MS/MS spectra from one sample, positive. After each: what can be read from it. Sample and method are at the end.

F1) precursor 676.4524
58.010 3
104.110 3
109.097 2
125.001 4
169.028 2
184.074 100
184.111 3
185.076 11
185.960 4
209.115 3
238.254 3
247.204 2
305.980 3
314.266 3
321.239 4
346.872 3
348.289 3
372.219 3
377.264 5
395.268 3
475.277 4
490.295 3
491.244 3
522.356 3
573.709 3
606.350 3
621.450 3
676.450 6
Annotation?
Best ion formula, uncertain: C35H67NO9P+. Retention time: 467 s.
Annotated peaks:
  125.001 C2H6O4P+
  676.450 C35H67NO9P+ precursor

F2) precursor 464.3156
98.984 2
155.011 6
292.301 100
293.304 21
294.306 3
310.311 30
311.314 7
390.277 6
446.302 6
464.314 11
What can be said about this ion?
Tentatively the lipid LPE O-18:2 (C23H46NO6P, [M+H]+). A better scan would help confirm this. Retention time: 384 s.
Annotated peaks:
  292.301 C20H38N+
  310.311 C20H40NO+
  390.277 C20H41NO4P+ (loss of C3H6O2)
  446.302 C23H45NO5P+ (loss of H2O)
  464.314 C23H47NO6P+ precursor

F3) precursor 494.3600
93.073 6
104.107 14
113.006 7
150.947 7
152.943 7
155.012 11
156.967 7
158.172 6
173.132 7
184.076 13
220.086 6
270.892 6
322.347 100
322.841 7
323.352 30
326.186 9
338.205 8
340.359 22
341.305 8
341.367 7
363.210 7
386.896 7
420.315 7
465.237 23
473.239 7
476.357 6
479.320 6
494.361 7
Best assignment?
Best ion formula, uncertain: C25H53NO6P+. Retention time: 468 s.
Annotated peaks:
  104.107 C5H14NO+
  173.132 C13H17+
  322.347 C22H44N+
  340.359 C22H46NO+
  341.305 C21H41O3+
  494.361 C25H53NO6P+ precursor

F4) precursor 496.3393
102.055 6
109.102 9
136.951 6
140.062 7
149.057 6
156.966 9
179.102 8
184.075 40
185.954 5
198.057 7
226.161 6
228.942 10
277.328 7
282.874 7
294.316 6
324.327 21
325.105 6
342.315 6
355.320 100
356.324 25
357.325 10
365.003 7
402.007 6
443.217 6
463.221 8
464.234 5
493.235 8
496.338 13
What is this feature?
Best ion formula, uncertain: C24H51NO7P+. Retention time: 426 s.
Annotated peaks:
  102.055 C4H8NO2+
  109.102 C8H13+
  226.161 C16H20N+
  294.316 C20H40N+
  324.327 C21H42NO+
  355.320 C22H43O3+
  496.338 C24H51NO7P+ precursor

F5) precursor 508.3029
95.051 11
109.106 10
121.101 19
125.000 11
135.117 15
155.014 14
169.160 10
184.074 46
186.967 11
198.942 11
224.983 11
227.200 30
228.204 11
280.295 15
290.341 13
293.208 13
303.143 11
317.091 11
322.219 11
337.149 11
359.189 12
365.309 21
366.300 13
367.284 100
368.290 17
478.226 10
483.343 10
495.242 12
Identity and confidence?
Best ion formula, uncertain: C24H47NO8P+. Retention time: 394 s.
Annotated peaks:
  95.051 C6H7O+
  121.101 C9H13+
  125.000 C2H6O4P+
  135.117 C10H15+
  169.160 C11H21O+
  227.200 C14H27O2+
  293.208 C18H29O3+
  365.309 C23H41O3+
  366.300 C22H40NO3+
  367.284 C22H39O4+

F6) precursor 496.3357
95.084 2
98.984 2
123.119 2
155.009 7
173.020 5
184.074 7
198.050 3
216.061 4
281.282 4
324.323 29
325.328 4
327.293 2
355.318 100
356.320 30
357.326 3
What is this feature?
Best ion formula, uncertain: C24H51NO7P+. A better scan would help confirm this. Retention time: 433 s.
Annotated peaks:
  155.009 C3H8O5P+
  173.020 C3H10O6P+
  184.074 C5H15NO4P+
  324.323 C21H42NO+
  355.318 C22H43O3+

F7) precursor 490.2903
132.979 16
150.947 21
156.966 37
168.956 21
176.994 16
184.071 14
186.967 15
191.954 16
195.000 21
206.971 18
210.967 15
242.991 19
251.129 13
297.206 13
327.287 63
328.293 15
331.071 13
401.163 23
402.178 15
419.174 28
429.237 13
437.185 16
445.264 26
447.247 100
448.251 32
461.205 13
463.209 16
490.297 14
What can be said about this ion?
[M+Na]+ of C22H46NO7P; a weak lead is CCCCCCCCCCCCCCCC(=O)OCC(COP(=O)(O)OCCN)OC or something close to it. Retention time: 380 s.

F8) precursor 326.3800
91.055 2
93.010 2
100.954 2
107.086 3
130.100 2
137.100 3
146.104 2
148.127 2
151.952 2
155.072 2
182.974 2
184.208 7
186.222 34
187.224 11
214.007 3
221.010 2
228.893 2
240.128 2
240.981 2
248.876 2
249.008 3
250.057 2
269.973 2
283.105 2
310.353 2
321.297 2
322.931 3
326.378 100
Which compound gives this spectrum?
[M]+ of C22H48N; a weak lead is Didecyl-dimethylammonium, CCCCCCCCCC[N+](C)(C)CCCCCCCCCC or something close to it. Retention time: 468 s.
Ranked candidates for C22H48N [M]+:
  Didecyl-dimethylammonium, CCCCCCCCCC[N+](C)(C)CCCCCCCCCC (0.58)
  other (0.42)
Annotated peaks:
  186.222 C12H28N+
  326.378 C22H48N+ precursor

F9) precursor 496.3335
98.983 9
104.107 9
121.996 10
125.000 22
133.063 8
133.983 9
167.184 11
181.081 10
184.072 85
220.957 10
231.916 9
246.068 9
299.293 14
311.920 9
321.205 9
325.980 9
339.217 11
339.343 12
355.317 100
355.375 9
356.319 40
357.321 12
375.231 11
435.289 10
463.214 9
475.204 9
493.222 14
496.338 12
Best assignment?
Precursor loses C2H8NO4P to 355.317. Low-mass fragments fit 104.107 C5H14NO+. Formula: undetermined. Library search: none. Retention time: 426 s.

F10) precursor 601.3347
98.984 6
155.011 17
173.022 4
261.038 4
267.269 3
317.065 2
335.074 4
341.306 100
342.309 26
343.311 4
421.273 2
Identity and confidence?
Likely the lipid LPI 18:0 (C27H53O12P, [M+H]+). Retention time: 386 s.
Annotated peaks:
  98.984 H4O4P+
  155.011 C3H8O5P+
  341.306 C21H41O3+

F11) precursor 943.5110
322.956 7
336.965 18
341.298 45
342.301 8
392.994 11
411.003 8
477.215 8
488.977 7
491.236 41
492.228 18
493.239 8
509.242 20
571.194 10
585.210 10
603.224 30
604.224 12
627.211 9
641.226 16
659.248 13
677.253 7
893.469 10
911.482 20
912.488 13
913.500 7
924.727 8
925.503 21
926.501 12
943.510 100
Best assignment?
Precursor loses H2O to 925.503, CH2O to 913.500, CH4O to 911.482. Formula: undetermined. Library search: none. Retention time: 463 s.

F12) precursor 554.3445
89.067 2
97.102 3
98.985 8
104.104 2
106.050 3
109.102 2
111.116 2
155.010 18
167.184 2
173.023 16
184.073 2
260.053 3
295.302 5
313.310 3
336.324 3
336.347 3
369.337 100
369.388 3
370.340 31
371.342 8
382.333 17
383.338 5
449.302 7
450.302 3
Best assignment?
Likely the lipid LPS 20:0 (C26H52NO9P, [M+H]+). Retention time: 451 s.
Annotated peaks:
  98.985 H4O4P+
  155.010 C3H8O5P+
  295.302 C20H39O+
  369.337 C23H45O3+
  382.333 C23H44NO3+
  449.302 C23H46O6P+

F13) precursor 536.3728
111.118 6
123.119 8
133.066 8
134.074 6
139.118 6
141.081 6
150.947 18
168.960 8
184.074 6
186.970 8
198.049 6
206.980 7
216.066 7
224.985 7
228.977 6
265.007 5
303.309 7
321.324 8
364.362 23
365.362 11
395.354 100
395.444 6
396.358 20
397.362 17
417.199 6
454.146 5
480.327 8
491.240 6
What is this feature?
Best ion formula, uncertain: C27H55NO7P+. Retention time: 470 s.
Annotated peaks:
  111.118 C8H15+
  133.066 C9H9O+
  395.354 C25H47O3+

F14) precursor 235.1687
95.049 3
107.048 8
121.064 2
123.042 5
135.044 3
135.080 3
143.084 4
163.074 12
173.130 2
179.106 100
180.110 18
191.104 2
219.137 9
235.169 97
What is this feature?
[M+H]+ of C15H22O2, probably 3,5-Ditert-butyl-4-hydroxybenzaldehyde, CC(C)(C)c1cc(C=O)cc(C(C)(C)C)c1O. Retention time: 365 s.
Ranked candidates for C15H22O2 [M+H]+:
  3,5-Ditert-butyl-4-hydroxybenzaldehyde, CC(C)(C)c1cc(C=O)cc(C(C)(C)C)c1O (0.87)
  3,5-Di-tert-butylsalicylaldehyde, CC(C)(C)c1cc(C=O)c(O)c(C(C)(C)C)c1 (0.05)
  other (0.08)
Annotated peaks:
  107.048 C7H7O+
  163.074 C10H11O2+ (loss of C5H12)
  179.106 C11H15O2+ (piece *c1cc(C=O)cc(C(C)(C)C)c1O)
  219.137 C14H19O2+ (loss of CH4)
  235.169 C15H23O2+ precursor

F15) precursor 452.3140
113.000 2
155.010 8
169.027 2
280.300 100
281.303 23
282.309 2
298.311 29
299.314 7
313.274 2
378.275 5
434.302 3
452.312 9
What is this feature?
Tentatively the lipid LPE O-17:1 (C22H46NO6P, [M+H]+). Retention time: 389 s.
Annotated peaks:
  155.010 C3H8O5P+
  280.300 C19H38N+
  298.311 C19H40NO+
  378.275 C19H41NO4P+ (loss of C3H6O2)
  452.312 C22H47NO6P+ precursor

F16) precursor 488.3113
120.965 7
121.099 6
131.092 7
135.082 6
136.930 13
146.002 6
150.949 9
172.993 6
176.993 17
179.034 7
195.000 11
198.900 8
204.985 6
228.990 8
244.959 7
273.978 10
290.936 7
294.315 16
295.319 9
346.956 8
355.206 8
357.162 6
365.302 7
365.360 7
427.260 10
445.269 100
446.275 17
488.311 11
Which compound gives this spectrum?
Tentatively the lipid LPE O-18:1 (C23H48NO6P, [M+Na]+). Retention time: 425 s.
Annotated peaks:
  135.082 C9H11O+
  176.993 C3H7NaO5P+
  294.315 C20H40N+
  365.302 C21H42NaO3+
  427.260 C21H41NaO5P+ (loss of C2H7NO)
  445.269 C21H43NaO6P+ (loss of C2H5N)
  488.311 C23H48NNaO6P+ precursor

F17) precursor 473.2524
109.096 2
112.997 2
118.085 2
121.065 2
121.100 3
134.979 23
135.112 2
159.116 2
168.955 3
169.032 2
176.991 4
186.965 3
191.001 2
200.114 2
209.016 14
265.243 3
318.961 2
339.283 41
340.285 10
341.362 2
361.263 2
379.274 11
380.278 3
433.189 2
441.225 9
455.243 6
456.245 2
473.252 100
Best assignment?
Best ion formula, uncertain: C25H38NaO7+. The call may need more than this one scan. Retention time: 417 s.

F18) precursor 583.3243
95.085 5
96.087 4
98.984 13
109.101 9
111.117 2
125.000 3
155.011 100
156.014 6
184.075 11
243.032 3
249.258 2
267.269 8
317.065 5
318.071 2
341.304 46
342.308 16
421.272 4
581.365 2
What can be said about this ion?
Likely the lipid LPI 18:0 (C27H53O12P, [M+H-H2O]+). Retention time: 386 s.
Annotated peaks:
  95.085 C7H11+
  98.984 H4O4P+
  109.101 C8H13+
  267.269 C18H35O+
  341.304 C21H41O3+
  421.272 C21H42O6P+

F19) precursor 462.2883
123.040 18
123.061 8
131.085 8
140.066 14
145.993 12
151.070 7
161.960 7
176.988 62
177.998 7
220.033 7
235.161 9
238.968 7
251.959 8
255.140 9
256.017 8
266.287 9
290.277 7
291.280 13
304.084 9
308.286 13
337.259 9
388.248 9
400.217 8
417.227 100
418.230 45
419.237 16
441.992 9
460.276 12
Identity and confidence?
Precursor loses C2H7N to 417.227. Formula: undetermined. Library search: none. Retention time: 368 s.

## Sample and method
Sample origin: Homo sapiens
Instrument: maXis
Method: organic extract, maXis
Material: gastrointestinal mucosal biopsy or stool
Dataset: Human dataset
Keywords: Human, Gastrointestinal tract
